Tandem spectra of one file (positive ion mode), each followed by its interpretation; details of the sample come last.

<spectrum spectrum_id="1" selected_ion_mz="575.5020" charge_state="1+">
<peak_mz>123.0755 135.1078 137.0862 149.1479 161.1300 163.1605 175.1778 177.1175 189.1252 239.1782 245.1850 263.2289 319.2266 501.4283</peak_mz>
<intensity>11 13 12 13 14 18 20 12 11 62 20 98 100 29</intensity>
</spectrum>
Tentative composition C37H67O4+. tR 908 s.

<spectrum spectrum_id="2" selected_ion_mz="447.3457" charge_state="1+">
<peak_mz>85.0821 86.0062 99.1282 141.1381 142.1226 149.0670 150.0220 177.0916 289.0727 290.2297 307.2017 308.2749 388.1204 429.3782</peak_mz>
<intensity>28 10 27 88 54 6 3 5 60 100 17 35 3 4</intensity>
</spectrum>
Tentative composition C28H47O4+. This scan alone may not settle the call. Some main peaks are unassigned, so the spectrum may be mixed. tR 912 s.

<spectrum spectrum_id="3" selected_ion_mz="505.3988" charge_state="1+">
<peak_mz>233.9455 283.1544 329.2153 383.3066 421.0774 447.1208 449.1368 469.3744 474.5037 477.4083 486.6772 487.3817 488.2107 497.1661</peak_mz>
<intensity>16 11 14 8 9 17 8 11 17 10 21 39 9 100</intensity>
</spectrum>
Likely siloxane background ion. This scan alone may not settle the call. Estimated probability 0.93. tR 913 s.

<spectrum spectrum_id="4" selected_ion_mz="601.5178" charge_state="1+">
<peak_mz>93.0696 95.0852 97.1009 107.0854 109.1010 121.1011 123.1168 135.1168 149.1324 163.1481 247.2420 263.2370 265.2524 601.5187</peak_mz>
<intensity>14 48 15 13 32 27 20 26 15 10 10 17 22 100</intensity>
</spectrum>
Likely formula C39H70O5 ([M+H-H2O]+, ion C39H69O4+). Estimated probability 0.84. tR 916 s.
Peak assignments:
  93.0696 C7H9+
  95.0852 C7H11+
  97.1009 C7H13+
  107.0854 C8H11+
  109.1010 C8H13+
  121.1011 C9H13+
  123.1168 C9H15+
  135.1168 C10H15+
  149.1324 C11H17+
  163.1481 C12H19+
  247.2420 C18H31+
  263.2370 C18H31O+
  265.2524 C18H33O+
  601.5187 precursor

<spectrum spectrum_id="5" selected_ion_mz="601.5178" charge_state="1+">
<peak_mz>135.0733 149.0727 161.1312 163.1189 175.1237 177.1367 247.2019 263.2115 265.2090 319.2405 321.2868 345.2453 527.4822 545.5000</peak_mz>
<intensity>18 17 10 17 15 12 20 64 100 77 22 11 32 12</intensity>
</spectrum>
Tentative composition C39H69O4+. Some main peaks are unassigned, so the spectrum may be mixed. tR 916 s.

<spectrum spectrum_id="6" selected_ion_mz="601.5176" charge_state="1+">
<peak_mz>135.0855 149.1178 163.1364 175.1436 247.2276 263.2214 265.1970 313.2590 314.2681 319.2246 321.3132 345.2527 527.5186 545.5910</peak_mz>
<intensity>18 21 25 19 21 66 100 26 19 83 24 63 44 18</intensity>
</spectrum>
Tentative composition C39H69O4+. This scan alone may not settle the call. tR 929 s.

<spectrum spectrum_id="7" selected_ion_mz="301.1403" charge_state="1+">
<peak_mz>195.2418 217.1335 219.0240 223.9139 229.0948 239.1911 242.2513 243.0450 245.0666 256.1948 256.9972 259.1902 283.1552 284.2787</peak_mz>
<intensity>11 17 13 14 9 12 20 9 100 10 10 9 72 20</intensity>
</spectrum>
Tentative composition C16H22NaO4+. This scan alone may not settle the call. tR 932 s.

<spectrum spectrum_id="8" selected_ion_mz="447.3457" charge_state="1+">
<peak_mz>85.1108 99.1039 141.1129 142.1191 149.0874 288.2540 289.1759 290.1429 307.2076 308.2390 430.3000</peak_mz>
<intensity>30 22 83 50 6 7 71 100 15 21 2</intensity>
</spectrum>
Tentative composition C28H47O4+. This scan alone may not settle the call. Some main peaks are unassigned, so the spectrum may be mixed. tR 939 s.

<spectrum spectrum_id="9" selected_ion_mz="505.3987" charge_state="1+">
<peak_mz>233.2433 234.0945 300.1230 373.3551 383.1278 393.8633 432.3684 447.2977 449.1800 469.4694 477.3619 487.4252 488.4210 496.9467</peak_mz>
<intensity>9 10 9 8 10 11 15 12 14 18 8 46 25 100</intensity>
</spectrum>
Likely siloxane background ion. This scan alone may not settle the call. Estimated probability 0.93. tR 939 s.

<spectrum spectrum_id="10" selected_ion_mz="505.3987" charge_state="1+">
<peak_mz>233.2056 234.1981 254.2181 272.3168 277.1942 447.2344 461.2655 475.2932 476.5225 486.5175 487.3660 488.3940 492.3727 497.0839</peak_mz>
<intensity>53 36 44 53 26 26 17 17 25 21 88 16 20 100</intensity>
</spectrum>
Likely siloxane background ion. This scan alone may not settle the call. Estimated probability 0.93. tR 948 s.

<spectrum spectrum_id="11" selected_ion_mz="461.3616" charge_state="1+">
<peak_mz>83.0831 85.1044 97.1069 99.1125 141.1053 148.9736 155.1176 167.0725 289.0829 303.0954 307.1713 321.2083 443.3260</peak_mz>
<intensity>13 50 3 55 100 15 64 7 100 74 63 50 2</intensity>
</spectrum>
Composition C29H49O4+; not identified further. This scan alone may not settle the call. Some main peaks are unassigned, so the spectrum may be mixed. tR 955 s.

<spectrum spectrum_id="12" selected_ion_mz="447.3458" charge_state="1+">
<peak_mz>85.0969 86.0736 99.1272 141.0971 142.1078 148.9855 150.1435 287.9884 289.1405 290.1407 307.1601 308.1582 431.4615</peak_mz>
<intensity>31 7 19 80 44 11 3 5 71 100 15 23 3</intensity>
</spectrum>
Tentative composition C28H47O4+. This scan alone may not settle the call. Some main peaks are unassigned, so the spectrum may be mixed. tR 959 s.

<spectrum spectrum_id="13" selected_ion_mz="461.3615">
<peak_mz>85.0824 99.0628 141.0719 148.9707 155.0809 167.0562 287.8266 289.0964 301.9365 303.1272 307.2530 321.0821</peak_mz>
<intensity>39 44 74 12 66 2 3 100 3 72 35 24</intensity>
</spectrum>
Composition C29H49O4+; not identified further. This scan alone may not settle the call. Some main peaks are unassigned, so the spectrum may be mixed. tR 981 s.

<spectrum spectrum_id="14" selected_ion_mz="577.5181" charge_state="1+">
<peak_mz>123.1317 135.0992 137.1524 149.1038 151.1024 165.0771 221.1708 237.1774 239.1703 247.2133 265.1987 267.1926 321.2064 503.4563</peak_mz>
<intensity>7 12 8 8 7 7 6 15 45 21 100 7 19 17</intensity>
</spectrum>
Composition C37H69O4+; not identified further. This scan alone may not settle the call. Some main peaks are unassigned, so the spectrum may be mixed. tR 986 s.

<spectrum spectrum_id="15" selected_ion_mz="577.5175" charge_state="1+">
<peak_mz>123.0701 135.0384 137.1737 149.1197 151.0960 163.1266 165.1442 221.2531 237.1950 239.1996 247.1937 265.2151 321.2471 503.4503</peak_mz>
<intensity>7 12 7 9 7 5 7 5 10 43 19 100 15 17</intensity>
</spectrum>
Tentative composition C37H69O4+. Estimated probability 0.80. tR 994 s.
Peak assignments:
  151.0960 C6H15O4+
  239.1996 C15H27O2+
  265.2151 C17H29O2+

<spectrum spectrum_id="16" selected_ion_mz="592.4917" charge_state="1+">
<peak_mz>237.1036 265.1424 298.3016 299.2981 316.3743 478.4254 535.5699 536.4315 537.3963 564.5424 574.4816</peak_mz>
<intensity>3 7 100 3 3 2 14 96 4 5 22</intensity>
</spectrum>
Losses from the precursor: H2O to 574.4816, C4H8 to 536.4315. tR 996 s.

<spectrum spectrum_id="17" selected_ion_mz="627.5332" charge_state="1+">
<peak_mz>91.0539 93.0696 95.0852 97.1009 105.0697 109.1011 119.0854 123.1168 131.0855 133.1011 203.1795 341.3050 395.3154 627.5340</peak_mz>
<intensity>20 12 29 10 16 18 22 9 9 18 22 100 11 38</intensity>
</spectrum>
Tentative composition C41H71O4+. tR 1000 s.
Peak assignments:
  91.0539 C7H7+
  93.0696 C7H9+
  95.0852 C7H11+
  97.1009 C7H13+
  105.0697 C8H9+
  109.1011 C8H13+
  119.0854 C9H11+
  123.1168 C9H15+
  131.0855 C10H11+
  133.1011 C10H13+
  203.1795 C15H23+
  341.3050 C21H41O3+
  395.3154 C24H43O4+
  627.5340 precursor

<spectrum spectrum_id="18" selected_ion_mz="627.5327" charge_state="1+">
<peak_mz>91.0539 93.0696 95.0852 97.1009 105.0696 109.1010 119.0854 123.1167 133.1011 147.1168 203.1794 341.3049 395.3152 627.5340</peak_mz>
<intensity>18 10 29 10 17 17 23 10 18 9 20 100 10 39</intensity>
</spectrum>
Tentative composition C41H71O4+. tR 1008 s.
Peak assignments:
  91.0539 C7H7+
  93.0696 C7H9+
  95.0852 C7H11+
  97.1009 C7H13+
  105.0696 C8H9+
  109.1010 C8H13+
  119.0854 C9H11+
  123.1167 C9H15+
  133.1011 C10H13+
  147.1168 C11H15+
  203.1794 C15H23+
  341.3049 C21H41O3+
  395.3152 C24H43O4+
  627.5340 precursor

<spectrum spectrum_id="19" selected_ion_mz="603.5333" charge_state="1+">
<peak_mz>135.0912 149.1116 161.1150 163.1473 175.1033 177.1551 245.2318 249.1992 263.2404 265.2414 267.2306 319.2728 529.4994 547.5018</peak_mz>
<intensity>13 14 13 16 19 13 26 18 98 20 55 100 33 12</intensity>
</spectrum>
Tentative composition C39H71O4+. Some main peaks are unassigned, so the spectrum may be mixed. tR 1017 s.

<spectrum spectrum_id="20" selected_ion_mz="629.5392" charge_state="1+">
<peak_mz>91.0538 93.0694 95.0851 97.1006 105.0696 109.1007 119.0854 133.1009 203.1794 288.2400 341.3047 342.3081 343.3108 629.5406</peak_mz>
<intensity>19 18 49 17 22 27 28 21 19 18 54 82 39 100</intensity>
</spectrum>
Tentative composition C41H71O4+. What was isolated is the M+2 isotope of that ion. Estimated probability 0.84. tR 1018 s.

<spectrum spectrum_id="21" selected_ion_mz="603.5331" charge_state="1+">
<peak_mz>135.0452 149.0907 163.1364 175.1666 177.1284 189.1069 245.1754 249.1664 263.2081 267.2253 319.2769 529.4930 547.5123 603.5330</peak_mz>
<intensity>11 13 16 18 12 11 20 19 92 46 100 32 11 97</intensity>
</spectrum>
Composition C39H71O4+; not identified further. This scan alone may not settle the call. Some main peaks are unassigned, so the spectrum may be mixed. tR 1026 s.

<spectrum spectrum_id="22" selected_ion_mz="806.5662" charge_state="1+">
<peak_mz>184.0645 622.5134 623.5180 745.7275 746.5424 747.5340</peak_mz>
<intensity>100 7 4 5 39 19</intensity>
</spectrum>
Tentative composition C46H81NO8P+. Estimated probability 0.79. tR 1037 s.
Peak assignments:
  622.5134 C34H73NO6P+
  747.5340 C44H76O7P+ (loss of C2H5NO)

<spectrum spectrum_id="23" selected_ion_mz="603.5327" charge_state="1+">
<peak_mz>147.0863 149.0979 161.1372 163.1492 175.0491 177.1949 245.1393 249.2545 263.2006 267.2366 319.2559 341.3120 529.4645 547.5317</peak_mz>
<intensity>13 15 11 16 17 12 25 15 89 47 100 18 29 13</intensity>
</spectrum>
Tentative composition C39H71O4+. Some main peaks are unassigned, so the spectrum may be mixed. tR 1037 s.

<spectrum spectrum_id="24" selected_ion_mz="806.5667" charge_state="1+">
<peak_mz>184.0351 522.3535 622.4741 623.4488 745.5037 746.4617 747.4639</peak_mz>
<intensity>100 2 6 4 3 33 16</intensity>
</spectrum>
Tentative composition C46H81NO8P+. This scan alone may not settle the call. tR 1055 s.

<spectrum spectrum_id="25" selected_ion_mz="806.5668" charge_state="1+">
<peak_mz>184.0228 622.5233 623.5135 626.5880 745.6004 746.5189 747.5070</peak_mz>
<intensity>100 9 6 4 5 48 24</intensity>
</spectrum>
Likely formula C46H80NO8P ([M+H]+, ion C46H81NO8P+). This scan alone may not settle the call. Estimated probability 0.75. tR 1068 s.
Peak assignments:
  184.0228 C7H6NO5+
  623.5135 C38H72O4P+

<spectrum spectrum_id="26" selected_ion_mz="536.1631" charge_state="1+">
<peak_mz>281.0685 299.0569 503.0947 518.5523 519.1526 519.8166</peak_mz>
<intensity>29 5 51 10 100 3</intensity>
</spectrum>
Likely siloxane background ion. This scan alone may not settle the call. Estimated probability 0.93. tR 1108 s.

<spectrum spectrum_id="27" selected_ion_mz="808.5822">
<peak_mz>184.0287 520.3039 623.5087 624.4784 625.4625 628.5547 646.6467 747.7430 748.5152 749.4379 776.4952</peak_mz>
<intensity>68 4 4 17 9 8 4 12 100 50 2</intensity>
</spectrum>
Tentative composition C46H83NO8P+. Some main peaks are unassigned, so the spectrum may be mixed. tR 1174 s.

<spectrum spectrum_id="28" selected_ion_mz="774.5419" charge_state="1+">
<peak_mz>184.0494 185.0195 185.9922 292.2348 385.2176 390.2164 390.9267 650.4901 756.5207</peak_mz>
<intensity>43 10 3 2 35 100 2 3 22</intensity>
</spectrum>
Composition C45H77NO7P+; not identified further. Class: Glycerophospholipids. This scan alone may not settle the call. Estimated probability 0.97. tR 1178 s.

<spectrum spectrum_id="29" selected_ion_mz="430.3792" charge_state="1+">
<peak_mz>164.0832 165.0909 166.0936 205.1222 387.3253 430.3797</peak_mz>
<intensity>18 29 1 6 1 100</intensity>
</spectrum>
Candidate ion formulas, none certain: C25H53NO2P+, score 0.17. tR 1178 s.

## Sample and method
Source: Homo sapiens
Study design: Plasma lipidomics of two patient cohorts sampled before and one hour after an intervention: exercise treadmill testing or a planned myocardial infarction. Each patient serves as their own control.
This injection: extract: modified Folch chloroform/methanol; material: plasma; method: LC-MS positive mode, Orbitrap Velos, CSH column
Dataset: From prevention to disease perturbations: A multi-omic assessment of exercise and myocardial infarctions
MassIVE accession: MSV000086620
